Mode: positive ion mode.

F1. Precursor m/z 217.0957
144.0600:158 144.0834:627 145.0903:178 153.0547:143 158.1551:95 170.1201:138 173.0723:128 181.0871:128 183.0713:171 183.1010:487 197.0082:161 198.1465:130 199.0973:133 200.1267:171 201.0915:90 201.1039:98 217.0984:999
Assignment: Ion formula C12H13N2O2+; adduct and structure open. This scan alone may not settle the call. Much of the strong signal is not assigned to this ion. Retention time: 1.9 min.

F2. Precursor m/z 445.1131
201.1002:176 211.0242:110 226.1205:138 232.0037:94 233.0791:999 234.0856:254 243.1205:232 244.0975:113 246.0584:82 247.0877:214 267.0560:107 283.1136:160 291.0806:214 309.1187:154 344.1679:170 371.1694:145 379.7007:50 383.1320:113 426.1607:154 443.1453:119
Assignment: Ion formula C20H22NaO10+; adduct and structure open. Another ion of the same compound would help confirm this. Retention time: 2.0 min.

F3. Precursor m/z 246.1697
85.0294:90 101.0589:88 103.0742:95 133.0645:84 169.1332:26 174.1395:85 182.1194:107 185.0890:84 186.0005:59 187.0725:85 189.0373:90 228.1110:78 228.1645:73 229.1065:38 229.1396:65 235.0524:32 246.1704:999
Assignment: Tentative composition C12H24NO4+. Retention time: 2.0 min.

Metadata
Sample origin: Homo sapiens
MS platform: maXis
Study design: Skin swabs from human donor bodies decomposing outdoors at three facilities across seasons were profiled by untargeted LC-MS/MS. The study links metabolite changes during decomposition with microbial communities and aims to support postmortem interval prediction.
Sample metadata: clinical group: deceased; material: skin swab; treatment: decomposition of donor body outdoors; method: reverse phase C18, positive ESI, maXis II; extract: 80% methanol
Title: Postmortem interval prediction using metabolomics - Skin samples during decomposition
